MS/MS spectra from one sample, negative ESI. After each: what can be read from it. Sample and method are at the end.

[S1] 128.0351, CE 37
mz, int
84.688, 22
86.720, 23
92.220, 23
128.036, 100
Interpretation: Tentative composition C5H6NO3-. Another ion of the same compound would help confirm this. The spectrum may be mixed. RT = 259 s

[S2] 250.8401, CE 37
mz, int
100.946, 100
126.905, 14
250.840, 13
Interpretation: Likely inorganic or metal-containing ion. RT = 257 s

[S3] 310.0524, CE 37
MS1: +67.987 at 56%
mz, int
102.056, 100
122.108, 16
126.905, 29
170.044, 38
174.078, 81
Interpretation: Ranked ion formulas (unconfirmed): C8H12N3O10- 0.16. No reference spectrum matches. RT = 261 s

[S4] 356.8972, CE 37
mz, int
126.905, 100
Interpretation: Likely inorganic or metal-containing ion. RT = 268 s

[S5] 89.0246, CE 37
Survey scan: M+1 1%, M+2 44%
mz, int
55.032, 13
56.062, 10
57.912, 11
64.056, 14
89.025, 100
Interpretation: Tentative composition C3H5O3-. RT = 261 s

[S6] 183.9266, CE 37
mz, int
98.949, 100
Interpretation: Likely inorganic or metal-containing ion. RT = 268 s

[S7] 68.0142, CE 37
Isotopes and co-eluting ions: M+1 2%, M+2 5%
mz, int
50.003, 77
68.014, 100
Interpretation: C3H2NO-; most likely C3H3NO as [M-H]-. No structure assigned. RT = 262 s.
Fragment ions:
- 68.014 C3H2NO- (precursor)
- 50.003 C3N- (loss of H2O)

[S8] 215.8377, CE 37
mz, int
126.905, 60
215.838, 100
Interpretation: Likely inorganic or metal-containing ion. RT = 266 s

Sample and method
Organism or sample type: Mus musculus
Instrument: Thermo Q Exactive Plus Orbitrap
Treatment: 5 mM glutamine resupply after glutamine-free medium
Time: 60 min after glutamine
Material: primary hepatocytes
Genotype: GLS2 knockout
Sample: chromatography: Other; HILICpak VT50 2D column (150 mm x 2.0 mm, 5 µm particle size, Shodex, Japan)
Dataset: GLS2KO vs WT mouse hepatocytes
Repository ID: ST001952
